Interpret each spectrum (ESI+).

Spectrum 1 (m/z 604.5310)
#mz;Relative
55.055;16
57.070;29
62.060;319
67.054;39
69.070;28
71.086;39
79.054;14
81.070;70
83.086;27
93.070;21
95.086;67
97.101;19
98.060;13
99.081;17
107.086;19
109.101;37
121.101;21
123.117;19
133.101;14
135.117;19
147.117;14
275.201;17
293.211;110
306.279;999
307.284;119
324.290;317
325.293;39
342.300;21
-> Tentative composition C38H70NO4+. Another ion of the same compound would help confirm this. Estimated probability 0.84. Observed at 9.8 min.
Annotated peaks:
62.060 C2H8NO+
81.070 C6H9+
95.086 C7H11+
293.211 C18H29O3+
306.279 C20H36NO+
324.290 C20H38NO2+

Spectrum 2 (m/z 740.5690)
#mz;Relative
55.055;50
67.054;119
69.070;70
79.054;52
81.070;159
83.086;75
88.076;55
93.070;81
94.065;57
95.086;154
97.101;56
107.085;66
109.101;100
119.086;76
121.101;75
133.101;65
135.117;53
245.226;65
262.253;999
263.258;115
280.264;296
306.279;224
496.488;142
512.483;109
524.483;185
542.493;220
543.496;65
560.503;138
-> Probably HexCer 36:3;O3, C42H77NO9, as [M+H]+. Estimated probability 0.83. Observed at 9.8 min.
Annotated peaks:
55.055 C4H7+
67.054 C5H7+
69.070 C5H9+
79.054 C6H7+
81.070 C6H9+
83.086 C6H11+
88.076 C4H10NO+
93.070 C7H9+
94.065 C6H8N+
95.086 C7H11+
97.101 C7H13+
107.085 C8H11+
109.101 C8H13+
119.086 C9H11+
133.101 C10H13+
135.117 C10H15+
245.226 C18H29+
262.253 C18H32N+
280.264 C18H34NO+
306.279 C20H36NO+
496.488 C35H62N+
512.483 C35H62NO+
542.493 C36H64NO2+
560.503 C36H66NO3+

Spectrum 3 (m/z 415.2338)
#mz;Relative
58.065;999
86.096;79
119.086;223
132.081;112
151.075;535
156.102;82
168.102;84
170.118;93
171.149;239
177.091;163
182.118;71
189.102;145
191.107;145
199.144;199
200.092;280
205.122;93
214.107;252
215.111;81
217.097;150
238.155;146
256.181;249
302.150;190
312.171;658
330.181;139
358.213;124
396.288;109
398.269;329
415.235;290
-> Tentatively Tentoxin, CC(C)CC1NC(=O)C(C)N(C)C(=O)CNC(=O)C(=Cc2ccccc2)N(C)C1=O or a related isomer (C22H30N4O4, [M+H]+). Likely class: Carboxylic acids and derivatives. Estimated probability 0.69. Observed at 9.9 min.
Annotated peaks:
58.065 C3H8N+
86.096 C5H12N+
119.086 C9H11+
132.081 C9H10N+
151.075 C9H11O2+
156.102 C8H14NO2+
168.102 C9H14NO2+
170.118 C9H16NO2+
171.149 C9H19N2O+
177.091 C11H13O2+
182.118 C10H16NO2+
189.102 C11H13N2O+
191.107 C12H15O2+
199.144 C10H19N2O2+
200.092 C9H14NO4+
205.122 C13H17O2+
214.107 C10H16NO4+
217.097 C12H13N2O2+
238.155 C12H20N3O2+
256.181 C16H22N3+
302.150 C16H20N3O3+
312.171 C18H22N3O2+
330.181 C18H24N3O3+
358.213 C20H28N3O3+
415.235 C22H31N4O4+ precursor
Possible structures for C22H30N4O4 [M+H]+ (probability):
0.69 Tentoxin, CC(C)CC1NC(=O)C(C)N(C)C(=O)CNC(=O)C(=Cc2ccccc2)N(C)C1=O
0.03 CC(C)CC1NC(=O)C(=Cc2ccccc2)N(C)C(=O)CNC(=O)C(C)N(C)C1=O
0.28 other

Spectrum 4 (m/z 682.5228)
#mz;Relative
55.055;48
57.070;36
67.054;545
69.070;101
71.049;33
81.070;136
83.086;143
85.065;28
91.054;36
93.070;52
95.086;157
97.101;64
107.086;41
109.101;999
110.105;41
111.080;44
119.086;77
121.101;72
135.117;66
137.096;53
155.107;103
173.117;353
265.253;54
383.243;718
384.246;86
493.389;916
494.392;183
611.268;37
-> Tentative composition C39H72NO8+. Observed at 9.9 min.
Annotated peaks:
55.055 C4H7+
67.054 C5H7+
69.070 C5H9+
81.070 C6H9+
83.086 C6H11+
93.070 C7H9+
95.086 C7H11+
97.101 C7H13+
107.086 C8H11+
109.101 C8H13+
111.080 C7H11O+
119.086 C9H11+
135.117 C10H15+
137.096 C9H13O+
155.107 C9H15O2+
173.117 C9H17O3+
265.253 C18H33O+
383.243 C21H35O6+
493.389 C30H53O5+

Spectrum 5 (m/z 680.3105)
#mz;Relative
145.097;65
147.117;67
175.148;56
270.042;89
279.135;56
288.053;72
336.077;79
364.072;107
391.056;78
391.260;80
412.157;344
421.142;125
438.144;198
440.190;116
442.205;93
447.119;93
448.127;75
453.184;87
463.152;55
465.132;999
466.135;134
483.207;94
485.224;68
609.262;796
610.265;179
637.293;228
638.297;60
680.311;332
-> Fragments with one fitting formula: 147.117 C11H15+, 145.097 C6H13N2O2+. No formula scored well. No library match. Observed at 9.9 min.

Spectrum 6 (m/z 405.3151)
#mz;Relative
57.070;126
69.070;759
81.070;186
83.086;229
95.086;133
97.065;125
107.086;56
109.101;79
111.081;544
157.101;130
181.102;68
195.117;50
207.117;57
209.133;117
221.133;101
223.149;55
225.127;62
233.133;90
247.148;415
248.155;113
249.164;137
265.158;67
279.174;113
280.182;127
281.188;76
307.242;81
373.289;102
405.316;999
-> Tentative composition C29H41O+. Another ion of the same compound would help confirm this. Estimated probability 0.79. Observed at 9.9 min.
Annotated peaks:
57.070 C4H9+
69.070 C5H9+
81.070 C6H9+
83.086 C6H11+
95.086 C7H11+
97.065 C6H9O+
107.086 C8H11+
109.101 C8H13+
111.081 C7H11O+
157.101 C12H13+
181.102 C14H13+
195.117 C15H15+
207.117 C16H15+
209.133 C16H17+
221.133 C17H17+
223.149 C17H19+
225.127 C16H17O+
233.133 C18H17+
247.148 C19H19+
249.164 C19H21+
279.174 C20H23O+
280.182 C20H24O+•
307.242 C23H31+
373.289 C28H37+
405.316 C29H41O+ precursor

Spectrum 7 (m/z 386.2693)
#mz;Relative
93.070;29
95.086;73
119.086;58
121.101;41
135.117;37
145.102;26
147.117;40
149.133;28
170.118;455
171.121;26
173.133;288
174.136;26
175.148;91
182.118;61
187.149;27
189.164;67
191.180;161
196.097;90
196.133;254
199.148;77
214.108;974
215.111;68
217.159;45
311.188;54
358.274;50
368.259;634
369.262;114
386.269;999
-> Ion C24H36NO3+, likely [M+H]+ of C24H35NO3; structure open. Estimated probability 0.92. Observed at 9.9 min.
Annotated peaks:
95.086 C7H11+
119.086 C9H11+
147.117 C11H15+
170.118 C9H16NO2+
173.133 C13H17+
175.148 C13H19+
182.118 C10H16NO2+
189.164 C14H21+
191.180 C14H23+
196.097 C10H14NO3+
196.133 C11H18NO2+
199.148 C15H19+
217.159 C15H21O+
358.274 C23H36NO2+
368.259 C24H34NO2+
386.269 C24H36NO3+ precursor

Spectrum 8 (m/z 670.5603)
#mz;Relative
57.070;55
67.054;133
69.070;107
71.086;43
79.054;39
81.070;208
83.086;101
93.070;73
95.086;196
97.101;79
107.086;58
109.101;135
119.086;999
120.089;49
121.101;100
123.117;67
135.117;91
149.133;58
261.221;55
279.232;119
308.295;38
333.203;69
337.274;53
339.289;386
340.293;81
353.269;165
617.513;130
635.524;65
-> Tentative composition C39H76NO7+. Observed at 9.9 min.
Annotated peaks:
57.070 C4H9+
67.054 C5H7+
69.070 C5H9+
71.086 C5H11+
81.070 C6H9+
83.086 C6H11+
93.070 C7H9+
95.086 C7H11+
97.101 C7H13+
107.086 C8H11+
109.101 C8H13+
119.086 C9H11+
123.117 C9H15+
135.117 C10H15+
149.133 C11H17+
261.221 C18H29O+
279.232 C18H31O2+
337.274 C21H37O3+
339.289 C21H39O3+
353.269 C21H37O4+
617.513 C39H69O5+
635.524 C39H71O6+

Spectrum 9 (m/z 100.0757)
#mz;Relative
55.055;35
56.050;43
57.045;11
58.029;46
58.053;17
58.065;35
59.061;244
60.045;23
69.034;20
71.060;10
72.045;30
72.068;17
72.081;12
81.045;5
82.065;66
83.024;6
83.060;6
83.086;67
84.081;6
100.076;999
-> The ion is C5H10NO+. Observed at 9.9 min.

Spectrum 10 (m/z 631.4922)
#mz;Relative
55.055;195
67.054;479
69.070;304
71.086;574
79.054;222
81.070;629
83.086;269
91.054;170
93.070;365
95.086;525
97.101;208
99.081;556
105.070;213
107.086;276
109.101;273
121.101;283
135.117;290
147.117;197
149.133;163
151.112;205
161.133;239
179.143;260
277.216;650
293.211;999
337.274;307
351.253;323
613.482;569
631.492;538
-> Tentative composition C39H67O6+. Estimated probability 0.86. Observed at 9.9 min.
Annotated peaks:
55.055 C4H7+
67.054 C5H7+
69.070 C5H9+
71.086 C5H11+
79.054 C6H7+
81.070 C6H9+
83.086 C6H11+
91.054 C7H7+
93.070 C7H9+
95.086 C7H11+
97.101 C7H13+
99.081 C6H11O+
105.070 C8H9+
107.086 C8H11+
109.101 C8H13+
135.117 C10H15+
147.117 C11H15+
149.133 C11H17+
151.112 C10H15O+
161.133 C12H17+
179.143 C12H19O+
277.216 C18H29O2+
293.211 C18H29O3+
337.274 C21H37O3+
351.253 C21H35O4+
613.482 C39H65O5+
631.492 C39H67O6+ precursor

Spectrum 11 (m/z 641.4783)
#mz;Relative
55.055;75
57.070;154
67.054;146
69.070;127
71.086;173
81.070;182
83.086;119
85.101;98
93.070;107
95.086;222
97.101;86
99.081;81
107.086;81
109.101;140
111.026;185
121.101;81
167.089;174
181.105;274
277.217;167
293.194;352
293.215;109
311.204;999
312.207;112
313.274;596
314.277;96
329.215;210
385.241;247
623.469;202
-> Tentative composition C40H65O6+. This scan alone may not settle the call. Observed at 9.9 min.

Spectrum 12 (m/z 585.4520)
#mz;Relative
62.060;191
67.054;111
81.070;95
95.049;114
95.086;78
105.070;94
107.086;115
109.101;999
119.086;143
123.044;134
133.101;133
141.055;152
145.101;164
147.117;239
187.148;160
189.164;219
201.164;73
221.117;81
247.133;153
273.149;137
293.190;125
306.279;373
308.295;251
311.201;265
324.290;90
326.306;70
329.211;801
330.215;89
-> Ion C37H61O5+, likely [M+H]+ of C37H60O5; structure open. Estimated probability 0.76. Observed at 9.9 min.
Annotated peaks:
67.054 C5H7+
81.070 C6H9+
95.049 C6H7O+
95.086 C7H11+
105.070 C8H9+
107.086 C8H11+
109.101 C8H13+
119.086 C9H11+
123.044 C7H7O2+
133.101 C10H13+
141.055 C7H9O3+
145.101 C11H13+
147.117 C11H15+
187.148 C14H19+
189.164 C14H21+
201.164 C15H21+
221.117 C13H17O3+
247.133 C15H19O3+
273.149 C17H21O3+
293.190 C21H25O+
311.201 C21H27O2+
329.211 C21H29O3+

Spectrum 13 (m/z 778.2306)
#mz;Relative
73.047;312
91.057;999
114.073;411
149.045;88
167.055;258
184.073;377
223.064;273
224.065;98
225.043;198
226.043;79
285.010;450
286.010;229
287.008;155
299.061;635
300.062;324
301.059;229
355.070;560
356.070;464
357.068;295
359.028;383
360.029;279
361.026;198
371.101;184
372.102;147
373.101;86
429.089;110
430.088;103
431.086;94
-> Likely siloxane background ion. Estimated probability 0.95. Observed at 9.9 min.

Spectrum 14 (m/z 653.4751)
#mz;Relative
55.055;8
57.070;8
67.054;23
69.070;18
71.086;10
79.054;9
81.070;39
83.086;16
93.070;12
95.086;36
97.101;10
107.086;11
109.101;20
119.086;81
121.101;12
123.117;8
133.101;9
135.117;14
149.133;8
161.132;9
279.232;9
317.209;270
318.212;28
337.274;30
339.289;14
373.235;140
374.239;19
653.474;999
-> Ion C39H66NaO6+, likely [M+Na]+ of C39H66O6; structure open. Estimated probability 0.86. Observed at 10.0 min.
Annotated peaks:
67.054 C5H7+
69.070 C5H9+
81.070 C6H9+
83.086 C6H11+
93.070 C7H9+
95.086 C7H11+
107.086 C8H11+
109.101 C8H13+
119.086 C9H11+
135.117 C10H15+
317.209 C18H30NaO3+
337.274 C21H37O3+
339.289 C21H39O3+
373.235 C21H34NaO4+
653.474 C39H66NaO6+ precursor

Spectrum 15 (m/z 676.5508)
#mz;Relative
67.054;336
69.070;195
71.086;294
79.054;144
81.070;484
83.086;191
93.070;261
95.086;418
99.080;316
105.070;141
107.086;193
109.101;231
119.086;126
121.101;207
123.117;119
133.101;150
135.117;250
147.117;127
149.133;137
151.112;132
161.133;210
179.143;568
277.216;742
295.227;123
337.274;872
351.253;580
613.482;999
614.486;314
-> Candidate ion formulas, none certain: C41H74NO6+ (score 0.85, explains 95%). If C41H74NO6+: peaks explained: 613.482 C39H65O5+, 351.253 C21H35O4+, 337.274 C21H37O3+, 295.227 C18H31O3+, 277.216 C18H29O2+, 179.143 C12H19O+, 161.133 C12H17+, 151.112 C10H15O+, 149.133 C11H17+, 147.117 C11H15+, 135.117 C10H15+, 133.101 C10H13+, 123.117 C9H15+, 119.086 C9H11+, 109.101 C8H13+, 107.086 C8H11+, 105.070 C8H9+, 99.080 C6H11O+, 95.086 C7H11+, 93.070 C7H9+, 83.086 C6H11+, 81.070 C6H9+, 79.054 C6H7+, 71.086 C5H11+, 69.070 C5H9+, 67.054 C5H7+. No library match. Observed at 10.0 min.

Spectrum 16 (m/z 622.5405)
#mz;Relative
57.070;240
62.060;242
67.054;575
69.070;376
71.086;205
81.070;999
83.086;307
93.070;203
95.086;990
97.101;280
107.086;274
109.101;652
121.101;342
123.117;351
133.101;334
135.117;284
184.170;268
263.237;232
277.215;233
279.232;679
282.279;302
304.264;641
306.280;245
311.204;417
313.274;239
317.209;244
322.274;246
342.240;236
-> Tentative composition C38H72NO5+. This scan alone may not settle the call. Estimated probability 0.75. Observed at 10.0 min.
Annotated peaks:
57.070 C4H9+
67.054 C5H7+
69.070 C5H9+
71.086 C5H11+
81.070 C6H9+
83.086 C6H11+
93.070 C7H9+
95.086 C7H11+
97.101 C7H13+
107.086 C8H11+
109.101 C8H13+
123.117 C9H15+
133.101 C10H13+
135.117 C10H15+
184.170 C11H22NO+
263.237 C18H31O+
279.232 C18H31O2+
282.279 C18H36NO+
304.264 C20H34NO+
306.280 C20H36NO+
313.274 C19H37O3+
322.274 C20H36NO2+

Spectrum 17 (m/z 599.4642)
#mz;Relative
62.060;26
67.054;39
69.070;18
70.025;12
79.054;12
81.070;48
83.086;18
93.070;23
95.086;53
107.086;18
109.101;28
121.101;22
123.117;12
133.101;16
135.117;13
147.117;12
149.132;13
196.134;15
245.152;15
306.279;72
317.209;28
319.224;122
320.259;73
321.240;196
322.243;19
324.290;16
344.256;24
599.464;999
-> Tentative composition C36H64NaO5+. Observed at 10.0 min.
Annotated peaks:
67.054 C5H7+
69.070 C5H9+
79.054 C6H7+
81.070 C6H9+
83.086 C6H11+
93.070 C7H9+
95.086 C7H11+
107.086 C8H11+
109.101 C8H13+
123.117 C9H15+
133.101 C10H13+
135.117 C10H15+
147.117 C11H15+
149.132 C11H17+
245.152 C14H22NaO2+
317.209 C18H30NaO3+
319.224 C18H32NaO3+
321.240 C18H34NaO3+
599.464 C36H64NaO5+ precursor

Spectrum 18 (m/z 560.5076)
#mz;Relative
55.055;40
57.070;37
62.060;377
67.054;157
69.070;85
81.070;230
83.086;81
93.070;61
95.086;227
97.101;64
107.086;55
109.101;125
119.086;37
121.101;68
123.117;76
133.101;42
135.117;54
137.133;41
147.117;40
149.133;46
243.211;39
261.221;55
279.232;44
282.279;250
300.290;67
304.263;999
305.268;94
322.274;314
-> Fragments with one fitting formula: 135.117 C10H15+, 123.117 C9H15+, 109.101 C8H13+, 107.086 C8H11+, 97.101 C7H13+, 95.086 C7H11+, 93.070 C7H9+, 83.086 C6H11+, 81.070 C6H9+, 69.070 C5H9+, 67.054 C5H7+, 62.060 C2H8NO+. No formula scored well. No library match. Observed at 10.0 min.

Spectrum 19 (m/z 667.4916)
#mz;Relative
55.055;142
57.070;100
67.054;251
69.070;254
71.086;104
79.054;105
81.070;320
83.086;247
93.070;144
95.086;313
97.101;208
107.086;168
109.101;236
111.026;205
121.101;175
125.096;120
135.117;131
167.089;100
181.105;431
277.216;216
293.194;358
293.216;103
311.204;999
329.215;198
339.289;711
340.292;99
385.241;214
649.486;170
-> Ion C37H72KO7+, likely [M+K]+ of C37H72O7; structure open. Another ion of the same compound would help confirm this. Estimated probability 0.80. Observed at 10.0 min.
Annotated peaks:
55.055 C4H7+
57.070 C4H9+
67.054 C5H7+
69.070 C5H9+
71.086 C5H11+
79.054 C6H7+
81.070 C6H9+
83.086 C6H11+
93.070 C7H9+
95.086 C7H11+
97.101 C7H13+
107.086 C8H11+
109.101 C8H13+
125.096 C8H13O+
135.117 C10H15+
277.216 C18H29O2+
339.289 C21H39O3+

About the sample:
Species: Alternaria
Mass spectrometer: Q Exactive
Method: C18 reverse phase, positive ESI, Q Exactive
Extract: ethyl acetate
Time: 3 weeks
Material: fungal culture extract
Title: Chemical and Genetic Fungal Diversity
MassIVE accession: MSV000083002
